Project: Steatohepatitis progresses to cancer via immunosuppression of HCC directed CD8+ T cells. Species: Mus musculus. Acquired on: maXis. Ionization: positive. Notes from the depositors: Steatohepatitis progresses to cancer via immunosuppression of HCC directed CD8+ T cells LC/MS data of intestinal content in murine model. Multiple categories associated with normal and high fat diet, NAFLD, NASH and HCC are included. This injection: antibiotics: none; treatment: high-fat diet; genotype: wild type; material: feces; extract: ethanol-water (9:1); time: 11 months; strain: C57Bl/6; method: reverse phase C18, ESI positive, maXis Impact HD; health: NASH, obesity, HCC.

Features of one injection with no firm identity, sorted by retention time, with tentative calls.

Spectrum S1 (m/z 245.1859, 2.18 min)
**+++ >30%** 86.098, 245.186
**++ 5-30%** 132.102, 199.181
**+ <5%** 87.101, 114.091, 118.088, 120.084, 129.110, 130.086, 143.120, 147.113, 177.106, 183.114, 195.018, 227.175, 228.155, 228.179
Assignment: The ion is C12H25N2O3+. A better scan would help confirm this.

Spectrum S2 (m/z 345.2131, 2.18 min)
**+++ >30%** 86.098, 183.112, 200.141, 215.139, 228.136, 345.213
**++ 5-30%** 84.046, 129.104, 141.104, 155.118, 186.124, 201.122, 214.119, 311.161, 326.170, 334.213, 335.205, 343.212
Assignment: C15H29N4O5+; most likely C15H28N4O5 as [M+H]+. No structure assigned. A better scan would help confirm this.
Peak formulas, by exact mass: 155.118 C8H15N2O+; 186.124 C8H16N3O2+; 200.141 C9H18N3O2+; 214.119 C9H16N3O3+; 215.139 C10H19N2O3+; 228.136 C10H18N3O3+; 345.213 precursor
Candidates for C15H28N4O5 [M+H]+, with the chance of each: Ile-Asn-Val, CCC(C)C(N)C(=O)NC(CC(N)=O)C(=O)NC(C(=O)O)C(C)C, p=13%; Leu-Asn-Val, CC(C)CC(N)C(=O)NC(CC(N)=O)C(=O)NC(C(=O)O)C(C)C, p=8%; other, p=79%

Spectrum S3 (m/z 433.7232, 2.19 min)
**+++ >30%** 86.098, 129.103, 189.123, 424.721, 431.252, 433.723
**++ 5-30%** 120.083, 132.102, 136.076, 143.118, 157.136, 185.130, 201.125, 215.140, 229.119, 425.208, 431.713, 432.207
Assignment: By mass alone: 136.076 C8H10NO+, 132.102 C6H14NO2+, 129.103 C6H13N2O+. Often a marker: 136.076 (tyrosine immonium); isomers are possible. No formula scored well. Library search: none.

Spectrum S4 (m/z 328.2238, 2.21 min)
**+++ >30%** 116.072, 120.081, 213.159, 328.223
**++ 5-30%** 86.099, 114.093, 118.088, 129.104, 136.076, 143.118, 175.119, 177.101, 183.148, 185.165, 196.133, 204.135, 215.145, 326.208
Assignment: Tentative composition C16H30N3O4+. A better scan would help confirm this.

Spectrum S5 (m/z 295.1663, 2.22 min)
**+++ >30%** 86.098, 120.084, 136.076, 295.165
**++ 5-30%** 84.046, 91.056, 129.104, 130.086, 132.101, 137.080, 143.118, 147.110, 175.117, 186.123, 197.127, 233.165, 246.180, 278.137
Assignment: Tentatively H-Tyr-Ile-OH, CCC(C)C(NC(=O)C(N)Cc1ccc(O)cc1)C(=O)O or a related isomer (C15H22N2O4, [M+H]+). Likely class: Carboxylic acids and derivatives.
Peak formulas, by exact mass: 130.086 C6H12NO2+; 132.101 C6H14NO2+; 136.076 C8H10NO+; 143.118 C7H15N2O+; 233.165 C14H21N2O+ (loss of CH2O3); 295.165 precursor
Candidates for C15H22N2O4 [M+H]+, with the chance of each: H-Tyr-Ile-OH, CCC(C)C(NC(=O)C(N)Cc1ccc(O)cc1)C(=O)O, p=19%; H-Tyr-Leu-OH, CC(C)CC(NC(=O)C(N)Cc1ccc(O)cc1)C(=O)O, p=9%; other, p=72%

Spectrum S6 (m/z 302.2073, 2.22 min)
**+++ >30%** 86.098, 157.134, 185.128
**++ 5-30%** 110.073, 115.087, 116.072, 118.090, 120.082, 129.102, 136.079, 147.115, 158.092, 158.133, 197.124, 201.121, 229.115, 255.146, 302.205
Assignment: C14H28N3O4+; most likely C14H27N3O4 as [M+H]+. No structure assigned. A better scan would help confirm this.
Peak formulas, by exact mass: 115.087 C5H11N2O+; 116.072 C5H10NO2+; 120.082 C8H10N+; 129.102 C6H13N2O+; 157.134 C8H17N2O+; 158.092 C6H12N3O2+; 185.128 C9H17N2O2+; 302.205 precursor
Candidates for C14H27N3O4 [M+H]+, with the chance of each: Ala-Leu-Val, CC(C)CC(NC(=O)C(C)N)C(=O)NC(C(=O)O)C(C)C, p=16%; Ala-Ile-Val, CCC(C)C(NC(=O)C(C)N)C(=O)NC(C(=O)O)C(C)C, p=8%; Ala-Val-Leu, CC(C)CC(NC(=O)C(NC(=O)C(C)N)C(C)C)C(=O)O, p=3%; other, p=73%

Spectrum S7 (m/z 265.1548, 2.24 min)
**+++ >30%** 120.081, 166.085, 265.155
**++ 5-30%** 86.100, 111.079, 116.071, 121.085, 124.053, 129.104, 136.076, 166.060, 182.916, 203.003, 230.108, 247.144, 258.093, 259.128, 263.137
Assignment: C14H21N2O3+; most likely C14H20N2O3 as [M+H]+. No structure assigned.

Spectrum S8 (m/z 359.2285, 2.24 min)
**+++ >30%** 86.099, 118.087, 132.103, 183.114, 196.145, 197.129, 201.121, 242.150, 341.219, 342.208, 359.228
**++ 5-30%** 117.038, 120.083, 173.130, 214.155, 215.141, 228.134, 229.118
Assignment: Tentatively Gln-Val-Leu, CC(C)CC(NC(=O)C(NC(=O)C(N)CCC(N)=O)C(C)C)C(=O)O or a related isomer (C16H30N4O5, [M+H]+).
Peak formulas, by exact mass: 118.087 C5H12NO2+; 132.103 C6H14NO2+; 183.114 C9H15N2O2+; 196.145 C10H18N3O+; 197.129 C10H17N2O2+; 214.155 C10H20N3O2+; 229.118 C10H17N2O4+; 242.150 C11H20N3O3+; 341.219 C16H29N4O4+ (loss of H2O); 359.228 precursor

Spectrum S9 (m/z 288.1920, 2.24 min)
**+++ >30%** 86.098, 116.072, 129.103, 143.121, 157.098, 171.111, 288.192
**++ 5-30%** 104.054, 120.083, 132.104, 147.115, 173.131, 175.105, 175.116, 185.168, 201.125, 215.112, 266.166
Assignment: The ion is C13H26N3O4+. A better scan would help confirm this.

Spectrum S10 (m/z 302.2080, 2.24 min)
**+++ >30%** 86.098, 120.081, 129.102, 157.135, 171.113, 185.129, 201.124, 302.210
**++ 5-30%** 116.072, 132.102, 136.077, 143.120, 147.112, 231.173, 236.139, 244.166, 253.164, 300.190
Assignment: C14H28N3O4+; most likely C14H27N3O4 as [M+H]+. No structure assigned.
Peak formulas, by exact mass: 116.072 C5H10NO2+; 120.081 C8H10N+; 129.102 C6H13N2O+; 132.102 C6H14NO2+; 136.077 C8H10NO+; 157.135 C8H17N2O+; 171.113 C8H15N2O2+; 185.129 C9H17N2O2+; 201.124 C9H17N2O3+; 231.173 C14H21N3+•; 236.139 C12H18N3O2+ (loss of C2H10O2); 244.166 C11H22N3O3+ (loss of C3H6O); 302.210 precursor
Candidates for C14H27N3O4 [M+H]+, with the chance of each: Ala-Ile-Val, CCC(C)C(NC(=O)C(C)N)C(=O)NC(C(=O)O)C(C)C, p=6%; Ala-Leu-Val, CC(C)CC(NC(=O)C(C)N)C(=O)NC(C(=O)O)C(C)C, p=4%; other, p=90%

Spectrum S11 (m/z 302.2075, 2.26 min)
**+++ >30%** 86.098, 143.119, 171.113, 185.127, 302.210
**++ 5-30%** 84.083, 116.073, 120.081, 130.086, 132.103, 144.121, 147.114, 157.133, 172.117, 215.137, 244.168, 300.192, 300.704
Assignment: C14H28N3O4+; most likely C14H27N3O4 as [M+H]+. No structure assigned. A better scan would help confirm this.
Peak formulas, by exact mass: 120.081 C8H10N+; 130.086 C6H12NO2+; 132.103 C6H14NO2+; 143.119 C7H15N2O+; 171.113 C8H15N2O2+; 302.210 precursor
Candidates for C14H27N3O4 [M+H]+, with the chance of each: Gly-Ile-Leu, CCC(C)C(NC(=O)CN)C(=O)NC(CC(C)C)C(=O)O, p=4%; Ala-Val-Leu, CC(C)CC(NC(=O)C(NC(=O)C(C)N)C(C)C)C(=O)O, p=3%; Ala-Ile-Val, CCC(C)C(NC(=O)C(C)N)C(=O)NC(C(=O)O)C(C)C, p=3%; Ala-Leu-Val, CC(C)CC(NC(=O)C(C)N)C(=O)NC(C(=O)O)C(C)C, p=3%; Gly-Ile-Ile, CCC(C)C(NC(=O)C(NC(=O)CN)C(C)CC)C(=O)O, p=3%; other, p=84%

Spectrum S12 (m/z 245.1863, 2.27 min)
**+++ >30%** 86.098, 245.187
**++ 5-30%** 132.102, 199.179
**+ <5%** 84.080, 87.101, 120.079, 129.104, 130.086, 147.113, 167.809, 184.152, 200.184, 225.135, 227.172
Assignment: The ion is C12H25N2O3+. A better scan would help confirm this.

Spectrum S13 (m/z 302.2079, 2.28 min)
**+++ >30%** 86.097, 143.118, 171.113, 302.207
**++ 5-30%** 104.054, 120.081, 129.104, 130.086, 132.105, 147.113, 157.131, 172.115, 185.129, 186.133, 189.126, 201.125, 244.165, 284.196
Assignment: C14H28N3O4+; most likely C14H27N3O4 as [M+H]+. No structure assigned. A better scan would help confirm this.
Peak formulas, by exact mass: 86.097 C5H12N+; 120.081 C8H10N+; 130.086 C6H12NO2+; 143.118 C7H15N2O+; 147.113 C6H15N2O2+; 171.113 C8H15N2O2+; 185.129 C9H17N2O2+; 189.126 C11H15N3+•; 244.165 C11H22N3O3+ (loss of C3H6O); 302.207 precursor
Candidates for C14H27N3O4 [M+H]+, with the chance of each: Gly-Ile-Leu, CCC(C)C(NC(=O)CN)C(=O)NC(CC(C)C)C(=O)O, p=4%; Ala-Val-Leu, CC(C)CC(NC(=O)C(NC(=O)C(C)N)C(C)C)C(=O)O, p=3%; Ala-Ile-Val, CCC(C)C(NC(=O)C(C)N)C(=O)NC(C(=O)O)C(C)C, p=3%; Ala-Leu-Val, CC(C)CC(NC(=O)C(C)N)C(=O)NC(C(=O)O)C(C)C, p=3%; Gly-Ile-Ile, CCC(C)C(NC(=O)C(NC(=O)CN)C(C)CC)C(=O)O, p=3%; other, p=84%

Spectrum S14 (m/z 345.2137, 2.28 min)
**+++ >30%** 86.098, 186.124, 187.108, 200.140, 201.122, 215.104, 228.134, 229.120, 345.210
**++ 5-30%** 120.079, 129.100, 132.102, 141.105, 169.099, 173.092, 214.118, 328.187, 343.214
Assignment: By mass alone: 173.092 C7H13N2O3+. No formula scored well. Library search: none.

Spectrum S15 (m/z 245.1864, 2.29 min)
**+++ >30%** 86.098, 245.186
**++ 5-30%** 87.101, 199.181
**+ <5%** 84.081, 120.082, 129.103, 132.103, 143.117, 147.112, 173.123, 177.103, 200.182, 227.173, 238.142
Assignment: The ion is C12H25N2O3+. A better scan would help confirm this.
